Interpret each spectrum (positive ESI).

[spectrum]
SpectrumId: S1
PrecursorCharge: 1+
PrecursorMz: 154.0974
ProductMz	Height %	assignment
126.0662	100	C5H8N3O+ (loss of C2H4)
154.0974	76	C7H12N3O+ precursor
113.9634	8
72.9372	6
C7H12N3O+; most likely C7H11N3O as [M+H]+. No structure assigned. It comes off at 11.7 min.
Candidates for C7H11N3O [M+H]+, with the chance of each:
- 4-ethoxy-6-methylpyrimidin-2-amine, CCOc1cc(C)nc(N)n1: 12%
- none of these: 88%

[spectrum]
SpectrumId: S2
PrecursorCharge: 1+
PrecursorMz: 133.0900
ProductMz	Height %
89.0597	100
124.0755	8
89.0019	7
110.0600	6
Unknown. It comes off at 11.7 min.

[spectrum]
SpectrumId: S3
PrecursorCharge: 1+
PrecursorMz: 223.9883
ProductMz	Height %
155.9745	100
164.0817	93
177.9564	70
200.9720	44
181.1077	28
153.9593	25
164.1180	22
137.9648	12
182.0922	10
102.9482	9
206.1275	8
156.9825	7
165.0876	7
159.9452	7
Likely inorganic or metal-containing ion. It comes off at 11.7 min.

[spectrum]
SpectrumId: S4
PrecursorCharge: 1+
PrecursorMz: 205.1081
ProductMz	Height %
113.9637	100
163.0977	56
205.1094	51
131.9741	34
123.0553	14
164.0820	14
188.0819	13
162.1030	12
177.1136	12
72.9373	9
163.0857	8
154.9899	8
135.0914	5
The ion is C10H13N4O+. Another ion of the same compound would help confirm this. It comes off at 11.7 min.

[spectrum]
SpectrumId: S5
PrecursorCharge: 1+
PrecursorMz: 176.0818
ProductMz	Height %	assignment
176.0813	100	C9H10N3O+ precursor
136.0994	16
134.0709	15	C7H8N3+ (loss of C2H2O)
135.0917	11
148.0864	8	C8H10N3+ (loss of CO)
93.0447	8	C5H5N2+ (loss of C4H5NO)
135.0550	8	C7H7N2O+ (loss of C2H3N)
133.0755	7	C8H9N2+ (loss of HNCO)
149.1070	6
158.0709	6	C9H8N3+ (loss of H2O)
135.0663	5
122.0836	5	C7H10N2+•
149.0704	3	C8H9N2O+ (loss of HCN)
149.0813	3
The ion is C9H10N3O+. It comes off at 11.7 min.

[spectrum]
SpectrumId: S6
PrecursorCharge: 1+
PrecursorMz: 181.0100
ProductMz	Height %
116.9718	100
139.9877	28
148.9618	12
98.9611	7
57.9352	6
Likely inorganic or metal-containing ion. It comes off at 11.1 min.

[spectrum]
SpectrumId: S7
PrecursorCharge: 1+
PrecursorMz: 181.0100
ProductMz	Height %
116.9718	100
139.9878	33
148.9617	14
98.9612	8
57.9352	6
Likely inorganic or metal-containing ion. It comes off at 11.5 min.

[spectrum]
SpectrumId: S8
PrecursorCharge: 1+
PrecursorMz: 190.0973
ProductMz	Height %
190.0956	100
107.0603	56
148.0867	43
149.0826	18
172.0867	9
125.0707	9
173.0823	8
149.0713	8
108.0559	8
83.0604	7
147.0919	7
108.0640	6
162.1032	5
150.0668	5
Neutral losses: H2O to 172.0867, C2H2O to 148.0867, HNCO to 147.0919. Low-mass fragments fit 172.0867 C10H10N3+, 148.0867 C8H10N3+, 147.0919 C9H11N2+, 108.0559 C5H6N3+, 107.0603 C6H7N2+, 83.0604 C4H7N2+. It comes off at 11.7 min.

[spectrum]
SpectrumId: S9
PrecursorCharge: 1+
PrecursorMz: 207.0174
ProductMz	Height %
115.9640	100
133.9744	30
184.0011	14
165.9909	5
Likely inorganic or metal-containing ion. It comes off at 11.0 min.

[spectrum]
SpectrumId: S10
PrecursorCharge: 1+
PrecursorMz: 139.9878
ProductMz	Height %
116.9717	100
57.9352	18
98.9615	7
Likely inorganic or metal-containing ion. It comes off at 11.1 min.

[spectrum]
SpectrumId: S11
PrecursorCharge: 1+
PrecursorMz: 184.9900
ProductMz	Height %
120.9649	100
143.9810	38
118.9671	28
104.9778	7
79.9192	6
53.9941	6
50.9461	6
Likely inorganic or metal-containing ion. A better scan would help confirm this. It comes off at 10.9 min.

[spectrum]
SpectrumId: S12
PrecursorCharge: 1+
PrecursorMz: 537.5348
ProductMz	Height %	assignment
282.2784	100	C18H36NO+
281.2946	27	C18H37N2+
299.3051	17	C18H39N2O+
283.2820	10
[M+H]+ of C34H68N2O2; a weak lead is N-[2-(hexadecanoylamino)ethyl]hexadecanamide, CCCCCCCCCCCCCCCC(=O)NCCNC(=O)CCCCCCCCCCCCCCC or something close to it. It comes off at 11.4 min.
Candidates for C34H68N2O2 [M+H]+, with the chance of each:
- N-[2-(hexadecanoylamino)ethyl]hexadecanamide, CCCCCCCCCCCCCCCC(=O)NCCNC(=O)CCCCCCCCCCCCCCC: 68%
- none of these: 32%

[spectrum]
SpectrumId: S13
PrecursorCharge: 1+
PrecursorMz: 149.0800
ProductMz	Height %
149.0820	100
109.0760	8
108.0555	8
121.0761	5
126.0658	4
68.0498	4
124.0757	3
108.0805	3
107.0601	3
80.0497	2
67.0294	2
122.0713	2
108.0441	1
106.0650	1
Low-mass fragments fit 107.0601 C6H7N2+, 80.0497 C5H6N+, 68.0498 C4H6N+, 67.0294 C3H3N2+. It comes off at 11.7 min.

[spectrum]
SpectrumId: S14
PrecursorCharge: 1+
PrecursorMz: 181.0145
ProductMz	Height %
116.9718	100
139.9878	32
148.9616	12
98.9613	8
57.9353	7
Likely inorganic or metal-containing ion. It comes off at 11.3 min.

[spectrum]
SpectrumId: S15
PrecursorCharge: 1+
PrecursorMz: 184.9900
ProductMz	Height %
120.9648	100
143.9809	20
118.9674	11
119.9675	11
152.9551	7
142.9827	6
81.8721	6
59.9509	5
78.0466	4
Likely inorganic or metal-containing ion. It comes off at 11.6 min.

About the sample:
Organism or sample type: Rattus norvegicus
Acquired on: Q Exactive
Preparation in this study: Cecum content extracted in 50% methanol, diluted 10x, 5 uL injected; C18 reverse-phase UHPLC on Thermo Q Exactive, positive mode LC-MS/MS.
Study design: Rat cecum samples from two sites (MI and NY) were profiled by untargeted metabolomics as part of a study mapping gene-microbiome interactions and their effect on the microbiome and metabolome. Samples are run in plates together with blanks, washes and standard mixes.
Material: cecum
Setting: site MI
Method: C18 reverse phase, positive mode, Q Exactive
Extract: 50% MeOH
Dataset: CMI - SEED - Cecum Metabolomics
